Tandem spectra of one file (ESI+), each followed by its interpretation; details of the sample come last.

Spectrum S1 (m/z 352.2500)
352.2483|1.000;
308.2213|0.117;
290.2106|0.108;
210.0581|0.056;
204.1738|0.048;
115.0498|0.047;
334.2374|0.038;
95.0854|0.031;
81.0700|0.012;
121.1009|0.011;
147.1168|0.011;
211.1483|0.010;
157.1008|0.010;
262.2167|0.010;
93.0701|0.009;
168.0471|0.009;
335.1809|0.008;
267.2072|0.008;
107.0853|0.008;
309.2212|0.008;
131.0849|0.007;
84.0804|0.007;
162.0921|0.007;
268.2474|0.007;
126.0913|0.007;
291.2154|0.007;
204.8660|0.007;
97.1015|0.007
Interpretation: Fragments with one fitting formula: 147.1168 C11H15+, 131.0849 C10H11+, 126.0913 C7H12NO+, 121.1009 C9H13+, 115.0498 C4H7N2O2+, 107.0853 C8H11+, 97.1015 C7H13+, 95.0854 C7H11+, 93.0701 C7H9+, 84.0804 C5H10N+, 81.0700 C6H9+. It comes off at 3.9 min.

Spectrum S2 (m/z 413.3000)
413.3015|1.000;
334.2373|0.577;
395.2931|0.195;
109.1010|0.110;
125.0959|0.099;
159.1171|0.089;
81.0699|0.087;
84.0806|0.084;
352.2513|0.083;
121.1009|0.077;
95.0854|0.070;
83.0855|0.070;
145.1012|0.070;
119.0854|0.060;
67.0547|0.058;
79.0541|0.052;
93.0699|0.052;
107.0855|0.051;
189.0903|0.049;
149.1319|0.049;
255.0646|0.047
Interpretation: Best ion formula, uncertain: C22H41N2O5+. A better scan would help confirm this. It comes off at 4.0 min.
Peaks: 413.3015 = C22H41N2O5+ (precursor) | 334.2373 = C20H32NO3+ (C2H9NO2 lost) | 189.0903 = C12H13O2+ | 159.1171 = C12H15+ | 149.1319 = C11H17+ | 145.1012 = C11H13+ | 125.0959 = C8H13O+ | 121.1009 = C9H13+ | 119.0854 = C9H11+ | 109.1010 = C8H13+ | 107.0855 = C8H11+ | 95.0854 = C7H11+ | 93.0699 = C7H9+ | 84.0806 = C5H10N+ | 83.0855 = C6H11+ | 81.0699 = C6H9+ | 79.0541 = C6H7+ | 67.0547 = C5H7+

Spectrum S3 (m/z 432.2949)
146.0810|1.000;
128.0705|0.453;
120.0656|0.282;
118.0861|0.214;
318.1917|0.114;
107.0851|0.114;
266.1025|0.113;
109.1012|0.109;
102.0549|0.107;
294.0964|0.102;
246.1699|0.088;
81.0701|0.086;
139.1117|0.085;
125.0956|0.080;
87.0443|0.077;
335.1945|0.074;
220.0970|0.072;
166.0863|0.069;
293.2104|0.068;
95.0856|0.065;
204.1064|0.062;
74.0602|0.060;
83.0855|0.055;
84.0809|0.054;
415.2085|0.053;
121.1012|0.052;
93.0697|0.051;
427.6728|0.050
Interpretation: Best ion formula, uncertain: C22H42NO7+. A better scan would help confirm this. It comes off at 4.0 min.
Peaks: 318.1917 = C15H28NO6+ (C7H14O lost) | 246.1699 = C12H24NO4+ (C10H18O3 lost) | 220.0970 = C12H14NO3+ | 166.0863 = C9H12NO2+ | 146.0810 = C6H12NO3+ | 139.1117 = C9H15O+ | 128.0705 = C6H10NO2+ | 125.0956 = C8H13O+ | 121.1012 = C9H13+ | 120.0656 = C4H10NO3+ | 118.0861 = C5H12NO2+ | 109.1012 = C8H13+ | 107.0851 = C8H11+ | 102.0549 = C4H8NO2+ | 95.0856 = C7H11+ | 93.0697 = C7H9+ | 87.0443 = C4H7O2+ | 84.0809 = C5H10N+ | 83.0855 = C6H11+ | 81.0701 = C6H9+ | 74.0602 = C3H8NO+

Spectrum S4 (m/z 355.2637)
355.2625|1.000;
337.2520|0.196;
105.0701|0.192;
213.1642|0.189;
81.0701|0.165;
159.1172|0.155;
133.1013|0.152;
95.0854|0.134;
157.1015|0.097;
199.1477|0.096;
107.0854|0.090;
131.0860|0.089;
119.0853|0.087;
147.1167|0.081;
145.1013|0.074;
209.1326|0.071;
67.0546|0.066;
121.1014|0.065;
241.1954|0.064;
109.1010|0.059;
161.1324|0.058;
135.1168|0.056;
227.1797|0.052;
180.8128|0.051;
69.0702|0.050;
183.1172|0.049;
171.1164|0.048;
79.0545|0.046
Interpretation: Fragments with one fitting formula: 171.1164 C13H15+, 161.1324 C12H17+, 159.1172 C12H15+, 157.1015 C12H13+, 147.1167 C11H15+, 145.1013 C11H13+, 135.1168 C10H15+, 133.1013 C10H13+, 131.0860 C10H11+, 121.1014 C9H13+, 119.0853 C9H11+, 109.1010 C8H13+, 107.0854 C8H11+, 105.0701 C8H9+, 95.0854 C7H11+, 81.0701 C6H9+, 79.0545 C6H7+, 69.0702 C5H9+, 67.0546 C5H7+. It comes off at 4.0 min.

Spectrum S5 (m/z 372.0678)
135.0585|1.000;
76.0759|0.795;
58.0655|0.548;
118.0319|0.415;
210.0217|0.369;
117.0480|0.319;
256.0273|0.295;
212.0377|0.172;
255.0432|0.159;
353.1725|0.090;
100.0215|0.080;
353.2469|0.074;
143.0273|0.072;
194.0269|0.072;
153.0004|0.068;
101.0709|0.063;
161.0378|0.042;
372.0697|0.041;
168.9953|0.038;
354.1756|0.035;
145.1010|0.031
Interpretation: C14H18N3O5S2+; most likely C14H17N3O5S2 as [M+H]+. No structure assigned. Class: Benzothiazines. It comes off at 4.0 min.
Possible structures for C14H17N3O5S2 [M+H]+ (probability): CC(O)CNC(=S)NC(=O)C1=C(O)c2ccccc2S(=O)(=O)N1C (in silico): 0.12 | not listed: 0.88
Peaks: 372.0697 = C14H18N3O5S2+ (precursor) | 256.0273 = C10H10NO5S+ (C4H8N2S lost) | 255.0432 = C10H11N2O4S+ (C4H7NOS lost) | 212.0377 = C9H10NO3S+ (C5H8N2O2S lost) | 210.0217 = C9H8NO3S+ (C5H10N2O2S lost) | 194.0269 = C9H8NO2S+ (C5H10N2O3S lost) | 153.0004 = C7H5O2S+ | 143.0273 = C5H7N2OS+ | 135.0585 = C4H11N2OS+ | 118.0319 = C4H8NOS+ | 117.0480 = C4H9N2S+ | 101.0709 = C4H9N2O+ | 100.0215 = C4H6NS+ | 76.0759 = C3H10NO+ | 58.0655 = C3H8N+

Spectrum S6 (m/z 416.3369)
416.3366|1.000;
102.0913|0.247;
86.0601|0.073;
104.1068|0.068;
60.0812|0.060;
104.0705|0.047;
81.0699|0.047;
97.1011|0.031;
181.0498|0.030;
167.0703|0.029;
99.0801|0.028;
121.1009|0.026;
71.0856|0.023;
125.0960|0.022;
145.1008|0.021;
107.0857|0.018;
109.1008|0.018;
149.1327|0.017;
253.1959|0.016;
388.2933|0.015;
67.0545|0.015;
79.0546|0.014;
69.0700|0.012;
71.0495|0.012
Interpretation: Best ion formula, uncertain: C23H46NO5+. It comes off at 4.0 min.
Peaks: 416.3366 = C23H46NO5+ (precursor) | 167.0703 = C9H11O3+ | 149.1327 = C11H17+ | 145.1008 = C11H13+ | 125.0960 = C8H13O+ | 121.1009 = C9H13+ | 109.1008 = C8H13+ | 107.0857 = C8H11+ | 104.1068 = C5H14NO+ | 104.0705 = C4H10NO2+ | 102.0913 = C5H12NO+ | 99.0801 = C6H11O+ | 97.1011 = C7H13+ | 86.0601 = C4H8NO+ | 81.0699 = C6H9+ | 79.0546 = C6H7+ | 71.0856 = C5H11+ | 71.0495 = C4H7O+ | 69.0700 = C5H9+ | 67.0545 = C5H7+ | 60.0812 = C3H10N+

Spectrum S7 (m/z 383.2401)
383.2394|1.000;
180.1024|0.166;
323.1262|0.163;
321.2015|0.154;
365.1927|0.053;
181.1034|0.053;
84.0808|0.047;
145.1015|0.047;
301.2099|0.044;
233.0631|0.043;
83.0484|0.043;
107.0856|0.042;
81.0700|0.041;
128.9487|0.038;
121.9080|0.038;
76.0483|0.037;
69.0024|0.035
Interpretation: Fragments with one fitting formula: 145.1015 C11H13+, 107.0856 C8H11+, 84.0808 C5H10N+, 81.0700 C6H9+. It comes off at 4.0 min.

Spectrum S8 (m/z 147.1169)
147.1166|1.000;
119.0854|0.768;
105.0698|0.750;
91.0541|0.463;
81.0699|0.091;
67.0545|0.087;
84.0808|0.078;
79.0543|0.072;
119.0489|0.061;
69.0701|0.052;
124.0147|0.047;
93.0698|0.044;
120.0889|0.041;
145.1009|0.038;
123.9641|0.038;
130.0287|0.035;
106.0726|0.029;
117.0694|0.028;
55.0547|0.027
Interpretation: Neutral losses: C2H4 to 119.0854, C3H6 to 105.0698, C4H8 to 91.0541. Fragments with one fitting formula: 119.0854 C9H11+, 105.0698 C8H9+, 93.0698 C7H9+, 91.0541 C7H7+, 81.0699 C6H9+, 79.0543 C6H7+, 69.0701 C5H9+, 67.0545 C5H7+. It comes off at 4.0 min.

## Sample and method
Sample origin: Mus musculus
Instrument: Q Exactive
Preparation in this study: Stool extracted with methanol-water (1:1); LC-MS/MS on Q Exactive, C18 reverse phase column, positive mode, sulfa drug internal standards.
Sample: time: surgery; extract: methanol-water (1:1); method: C18 reverse phase, positive mode, Q Exactive; latitude and longitude as deposited: 42.06 N, 87.67 W; treatment: BBS (control); strain: C57BL/6N; material: stool; sleep: sleep deprivation
Data set: ONR Primary - Stool
